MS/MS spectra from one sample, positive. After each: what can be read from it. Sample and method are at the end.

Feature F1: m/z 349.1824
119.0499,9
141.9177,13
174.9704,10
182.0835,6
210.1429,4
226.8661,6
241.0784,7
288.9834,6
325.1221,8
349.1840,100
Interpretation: The ion is C14H30NaO8+. Another ion of the same compound would help confirm this. Retention time: 101 s.

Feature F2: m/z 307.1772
105.0317,2
114.1003,6
145.0267,8
149.0582,4
177.0536,67 = C10H9O3+ feruloyl acylium
178.0591,7
247.1437,3
265.1553,4 = C14H21N2O3+
290.1499,7 = C15H20N3O3+
305.1559,2
307.1757,100 = C15H23N4O3+ precursor
Interpretation: [M+H]+ of C15H22N4O3, probably Feruloyl agmatine, COc1cc(C=CC(=O)NCCCCNC(=N)N)ccc1O. Likely class: Cinnamic acids and derivatives. Retention time: 105 s.
Candidates for C15H22N4O3 [M+H]+, with the chance of each: Feruloyl agmatine, COc1cc(C=CC(=O)NCCCCNC(=N)N)ccc1O, p=74%; none of these, p=26%

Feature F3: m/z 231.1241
117.0444,13 = C7H5N2+
131.0593,13 = C8H7N2+
147.0265,5
147.0559,12 = C8H7N2O+
147.9538,12
157.0679,8
158.0708,37 = C9H8N3+
159.0738,8
163.0204,15
186.0649,7 = C10H8N3O+
195.1375,11
203.0935,50 = C10H11N4O+
219.0155,12
231.1250,100 = C12H15N4O+ precursor
Interpretation: Best ion formula, uncertain: C12H15N4O+. Retention time: 105 s.

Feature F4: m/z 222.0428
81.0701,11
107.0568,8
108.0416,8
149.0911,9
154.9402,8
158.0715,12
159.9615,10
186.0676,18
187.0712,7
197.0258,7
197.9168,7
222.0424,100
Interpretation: Best ion formula, uncertain: C10H9ClN3O+. Retention time: 105 s.

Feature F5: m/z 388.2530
83.0876,4
87.0397,4
89.0585,40 = C4H9O2+
133.0850,47 = C6H13O3+
134.0920,5
139.1115,5 = C9H15O+
177.0540,20 = C10H9O3+
177.1116,19 = C8H17O4+
207.1408,4
221.1391,8
239.1528,5
283.1783,6
317.0654,4
327.1988,4
353.2338,4
371.2274,100 = C16H35O9+
372.2277,19
388.2522,10 = C16H38NO9+ precursor
Interpretation: [M+NH4]+ of C16H34O9, probably Octaethylene glycol, OCCOCCOCCOCCOCCOCCOCCOCCO. Likely class: Organooxygen compounds. Retention time: 109 s.
Candidates for C16H34O9 [M+NH4]+, with the chance of each: Octaethylene glycol, OCCOCCOCCOCCOCCOCCOCCOCCO, p=88%; none of these, p=12%

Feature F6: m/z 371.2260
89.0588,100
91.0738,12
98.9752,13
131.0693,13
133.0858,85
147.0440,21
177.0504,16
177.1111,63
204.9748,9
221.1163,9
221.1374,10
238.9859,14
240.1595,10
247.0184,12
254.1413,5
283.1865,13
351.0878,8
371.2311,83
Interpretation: Unknown. Retention time: 109 s.

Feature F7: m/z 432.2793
89.0599,37 = C4H9O2+
90.0629,18
105.0331,10 = C7H5O+
133.0830,30
177.1126,44 = C8H17O4+
215.0686,10
221.1431,26
234.9967,9
249.0891,12
260.0738,13
309.1945,11
327.2003,13 = C14H31O8+
371.2318,21
390.9959,12
415.2510,100 = C18H39O10+
416.2610,19
417.2856,9
432.2853,26
Interpretation: [M+NH4]+ of C18H38O10, probably Nonaethylene glycol, OCCOCCOCCOCCOCCOCCOCCOCCOCCO. Likely class: Organooxygen compounds. Retention time: 118 s.
Candidates for C18H38O10 [M+NH4]+, with the chance of each: Nonaethylene glycol, OCCOCCOCCOCCOCCOCCOCCOCCOCCO, p=83%; none of these, p=17%

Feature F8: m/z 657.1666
85.0204,3
145.0286,4 = C9H5O2+
168.0067,5
290.0373,8
298.9775,3
301.0383,7 = C8H13O12+
318.0369,12
333.0605,100 = C16H13O8+
334.0655,23
495.1211,11
517.2269,5
524.5491,5
525.9947,5
644.3147,4
Interpretation: [M+H]+ of C28H32O18; a weak lead is COc1c(OC2OC(CO)C(O)C(O)C2O)cc2oc(-c3ccc(O)c(O)c3)c(OC3OC(CO)C(O)C(O)C3O)c(=O)c2c1O or something close to it. Likely class: Flavonoids. Retention time: 120 s.

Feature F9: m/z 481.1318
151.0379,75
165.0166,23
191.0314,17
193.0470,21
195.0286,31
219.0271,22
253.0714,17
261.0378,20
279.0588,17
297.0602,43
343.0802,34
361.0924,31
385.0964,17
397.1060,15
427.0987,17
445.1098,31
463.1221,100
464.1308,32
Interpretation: Neutral losses: H2O to 463.1221, 2 H2O to 445.1098, 3 H2O to 427.0987. Candidate ion formulas, none certain: C21H20F3N4O6+, score 0.13. Retention time: 125 s.

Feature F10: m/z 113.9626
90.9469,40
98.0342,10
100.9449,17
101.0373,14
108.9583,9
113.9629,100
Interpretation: Probably not a sample metabolite as such: iron adduct ion, FeC2H4NO+. This scan alone may not settle the call. Retention time: 130 s.

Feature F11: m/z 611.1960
101.0565,5
129.0565,22
132.0578,4
145.0450,4
147.0609,13
150.0690,5
153.0157,19
161.0641,5
177.0581,6
303.0853,100 = C16H15O6+
304.0883,17
345.1001,8 = C11H21O12+
413.1107,7
429.2056,5
431.1310,4 = C22H23O9+
449.1409,11 = C22H25O10+
465.1413,21 = C22H25O11+
466.1239,7
Interpretation: [M+H]+ of C28H34O15; a weak lead is Hesperidin, COc1ccc(C2CC(=O)c3c(O)cc(OC4OC(COC5OC(C)C(O)C(O)C5O)C(O)C(O)C4O)cc3O2)cc1O or something close to it. Retention time: 131 s.
Candidates for C28H34O15 [M+H]+, with the chance of each: Hesperidin, COc1ccc(C2CC(=O)c3c(O)cc(OC4OC(COC5OC(C)C(O)C(O)C5O)C(O)C(O)C4O)cc3O2)cc1O, p=64%; Clematin, COc1cc(C2CC(=O)c3c(O)cc(OC4OC(COC5OC(C)C(O)C(O)C5O)C(O)C(O)C4O)cc3O2)ccc1O, p=4%; Neohesperidin, COc1ccc(C2CC(=O)c3c(O)cc(OC4OC(CO)C(O)C(O)C4OC4OC(C)C(O)C(O)C4O)cc3O2)cc1O, p=4%; COc1ccc(C=CC(=O)c2c(O)cc(OC3OC(CO)C(O)C(O)C3OC3OC(C)C(O)C(O)C3O)cc2O)cc1O, p=3%; none of these, p=25%

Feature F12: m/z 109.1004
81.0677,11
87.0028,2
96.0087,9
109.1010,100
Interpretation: Best ion formula, uncertain: C8H13+. This scan alone may not settle the call. Retention time: 133 s.

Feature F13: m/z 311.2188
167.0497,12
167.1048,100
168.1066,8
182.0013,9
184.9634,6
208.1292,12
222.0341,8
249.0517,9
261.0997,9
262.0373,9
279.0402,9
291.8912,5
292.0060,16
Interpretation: Best ion formula, uncertain: C16H32NaO4+. This scan alone may not settle the call. Retention time: 134 s.

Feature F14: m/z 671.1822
127.0366,3
332.0533,20
347.0745,100 = C17H15O8+
348.0804,17
Interpretation: C29H35O18+; most likely C29H34O18 as [M+H]+. No structure assigned. Likely class: Flavonoids. Retention time: 135 s.
Candidates for C29H34O18 [M+H]+, with the chance of each: COc1cc(-c2oc3cc(O)c(OC)c(O)c3c(=O)c2OC2OC(COC3OC(CO)C(O)C(O)C3O)C(O)C(O)C2O)ccc1O, p=8%; Limocitrin 3-O-sophoroside, COc1cc(-c2oc3c(OC)c(O)cc(O)c3c(=O)c2OC2OC(CO)C(O)C(O)C2OC2OC(CO)C(O)C(O)C2O)ccc1O, p=3%; COc1cc(-c2oc3c(OC)c(O)cc(O)c3c(=O)c2OC2OC(COC3OC(CO)C(O)C(O)C3O)C(O)C(O)C2O)ccc1O (in silico), p=3%; none of these, p=86%

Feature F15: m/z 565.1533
177.0208,9
283.0583,46 = C16H11O5+
284.0627,13
285.0668,9
295.0590,10 = C17H11O5+
309.0746,11 = C18H13O5+
313.0698,61 = C17H13O6+
314.0730,25
323.0900,16 = C19H15O5+
337.0703,20 = C19H13O6+
338.0723,7
352.0815,6
379.0852,7 = C14H19O12+
397.0898,13 = C21H17O8+
415.1031,33 = C21H19O9+
416.0978,6
433.1134,100 = C21H21O10+
434.1151,23
Interpretation: [M+H]+ of C26H28O14; a weak lead is O=c1cc(-c2ccc(O)cc2)oc2c(C3OC(CO)C(O)C(O)C3OC3OC(CO)C(O)C3O)c(O)cc(O)c12 or something close to it. Likely class: Flavonoids. Retention time: 135 s.
Candidates for C26H28O14 [M+H]+, with the chance of each: Isovitexin 2''-O-arabinoside, O=c1cc(-c2ccc(O)cc2)oc2cc(O)c(C3OC(CO)C(O)C(O)C3OC3OCC(O)C(O)C3O)c(O)c12, p=10%; O=c1cc(-c2ccc(O)cc2)oc2c(C3OC(CO)C(O)C(O)C3OC3OCC(O)C(O)C3O)c(O)cc(O)c12, p=6%; O=c1cc(-c2ccc(O)cc2)oc2c(C3OC(CO)C(O)C(O)C3OC3OC(CO)C(O)C3O)c(O)cc(O)c12, p=4%; none of these, p=80%

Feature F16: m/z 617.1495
85.0145,9
111.0755,9
201.0054,14
242.1036,9
287.0546,80 = C15H11O6+
288.0327,8
288.0629,17
304.0845,8
325.0047,15 = C9H9O13+
343.0157,17 = C9H11O14+
344.0150,8
361.0250,26 = C9H13O15+
362.0206,7
379.0352,30
391.1007,9
449.1147,15
595.1689,18
617.1484,100 = C27H30NaO15+ precursor
Interpretation: [M+Na]+ of C27H30O15; a weak lead is Veronicastroside, CC1OC(OC2C(Oc3cc(O)c4c(=O)cc(-c5ccc(O)c(O)c5)oc4c3)OC(CO)C(O)C2O)C(O)C(O)C1O or something close to it. This scan alone may not settle the call. Retention time: 143 s.
Candidates for C27H30O15 [M+Na]+, with the chance of each: Veronicastroside, CC1OC(OC2C(Oc3cc(O)c4c(=O)cc(-c5ccc(O)c(O)c5)oc4c3)OC(CO)C(O)C2O)C(O)C(O)C1O, p=7%; CC1OC(OC2C(CO)OC(Oc3cc(O)c4c(=O)c(-c5ccc(O)c(O)c5)coc4c3)C(O)C2O)C(O)C(O)C1O, p=6%; CC1OC(OCC2OC(Oc3c(-c4ccc(O)c(O)c4)oc4cccc(O)c4c3=O)C(O)C(O)C2O)C(O)C(O)C1O, p=6%; CC1OC(Oc2cc(O)c3c(=O)c(OC4OC(C(O)CO)C(O)C4O)c(-c4ccc(O)cc4)oc3c2)C(O)C(O)C1O, p=5%; CC1OC(Oc2cc(O)c3c(=O)cc(-c4ccc(O)c(O)c4)oc3c2)C(O)C(O)C1OC1OC(CO)C(O)C(O)C1O, p=3%; none of these, p=73%

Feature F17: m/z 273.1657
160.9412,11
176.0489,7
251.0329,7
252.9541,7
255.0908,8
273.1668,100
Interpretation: The ion is C12H26NaO5+. Another ion of the same compound would help confirm this. Retention time: 145 s.

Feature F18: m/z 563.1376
109.0323,4
145.0241,12
149.0606,6 = C9H9O2+
150.0554,4
163.0393,7 = C9H7O3+
177.0547,100 = C10H9O3+
178.0579,14
213.0466,3
218.8562,4
247.9986,4
288.9458,4
370.0988,3
380.0888,3
546.1453,4
547.3177,6
Interpretation: Best ion formula, uncertain: C26H27O14+. This scan alone may not settle the call. Retention time: 146 s.
Candidates for C26H26O14 [M+H]+, with the chance of each: COc1cc(C=CC(=O)OC(C(=O)O)C(O)C(OC(=O)C=Cc2ccc(O)c(OC)c2)C(O)C(=O)O)ccc1O, p=14%; none of these, p=86%

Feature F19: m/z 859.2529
85.0295,18 = C4H5O2+
109.0292,11 = C6H5O2+
127.0405,20
145.0475,19
195.0309,23
219.0309,14
290.0741,10
303.0863,100 = C16H15O6+
304.0877,15
345.0950,19 = C18H17O7+
395.1144,11
431.1321,37 = C22H23O9+
447.1275,17 = C22H23O10+
449.1484,15
465.1391,18 = C22H25O11+
533.1339,17 = C18H29O18+
534.1273,12
551.1454,22 = C18H31O19+
Interpretation: Best ion formula, uncertain: C37H47O23+. Retention time: 148 s.

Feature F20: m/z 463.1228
177.0515,7
285.0772,7 = C16H13O5+
298.0404,7
313.0748,9 = C10H17O11+
314.0768,21
325.0676,7 = C18H13O6+
327.0858,10 = C18H15O6+
328.0534,16
343.0786,53 = C18H15O7+
344.0831,15
367.0744,10
373.0870,15
381.0948,12 = C21H17O7+
427.0999,11 = C22H19O9+
428.1029,9
445.1144,11 = C22H21O10+
446.1159,6
463.1202,100 = C22H23O11+ precursor
Interpretation: The ion is C22H23O11+. Retention time: 150 s.

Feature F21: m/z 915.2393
99.0422,4
103.0347,4
127.0377,16 = C6H7O3+
145.0505,13 = C6H9O4+
187.0566,5
253.0692,5 = C12H13O6+
271.0771,11
289.0966,7
303.0496,100 = C15H11O7+
304.0532,11
307.0982,10 = C19H15O4+
345.0638,4
349.1136,3
433.1275,11 = C25H21O7+
451.1413,5
753.1868,11 = C33H37O20+
754.1935,7
Interpretation: C39H47O25+; most likely C39H46O25 as [M+H]+. No structure assigned. Retention time: 155 s.

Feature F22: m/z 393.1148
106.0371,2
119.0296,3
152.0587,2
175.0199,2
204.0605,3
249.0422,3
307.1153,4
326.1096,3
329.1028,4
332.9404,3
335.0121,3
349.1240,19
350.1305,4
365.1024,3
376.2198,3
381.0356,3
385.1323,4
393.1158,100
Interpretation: Best ion formula, uncertain: C17H22NaO9+. Retention time: 156 s.

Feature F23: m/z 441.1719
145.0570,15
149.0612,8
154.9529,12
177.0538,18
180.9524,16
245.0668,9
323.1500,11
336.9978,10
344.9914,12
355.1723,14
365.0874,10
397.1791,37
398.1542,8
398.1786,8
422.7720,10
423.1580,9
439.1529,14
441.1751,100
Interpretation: Best ion formula, uncertain: C19H30NaO10+. This scan alone may not settle the call. Retention time: 156 s.

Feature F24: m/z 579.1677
177.0538,19 = C10H9O3+
178.0544,3
271.0602,100 = C15H11O5+
272.0590,9
433.1128,65 = C21H21O10+
434.1132,10
435.1248,3
579.1703,29 = C27H31O14+ precursor
Interpretation: [M+H]+ of C27H30O14; a weak lead is Isorhoifolin, CC1OC(OCC2OC(Oc3cc(O)c4c(=O)cc(-c5ccc(O)cc5)oc4c3)C(O)C(O)C2O)C(O)C(O)C1O or something close to it. Retention time: 160 s.
Candidates for C27H30O14 [M+H]+, with the chance of each: Isorhoifolin, CC1OC(OCC2OC(Oc3cc(O)c4c(=O)cc(-c5ccc(O)cc5)oc4c3)C(O)C(O)C2O)C(O)C(O)C1O, p=66%; none of these, p=34%

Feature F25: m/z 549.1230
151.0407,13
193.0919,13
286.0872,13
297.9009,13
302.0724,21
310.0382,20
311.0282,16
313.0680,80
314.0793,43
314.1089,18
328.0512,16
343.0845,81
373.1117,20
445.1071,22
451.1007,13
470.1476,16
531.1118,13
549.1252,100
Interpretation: The ion is C25H25O14+. Retention time: 163 s.

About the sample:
Organism or sample type: Citrus sinensis
MS platform: maXis 4G
Material: leaf
Extract: ethanol
Strain: Valencia orange
Dataset: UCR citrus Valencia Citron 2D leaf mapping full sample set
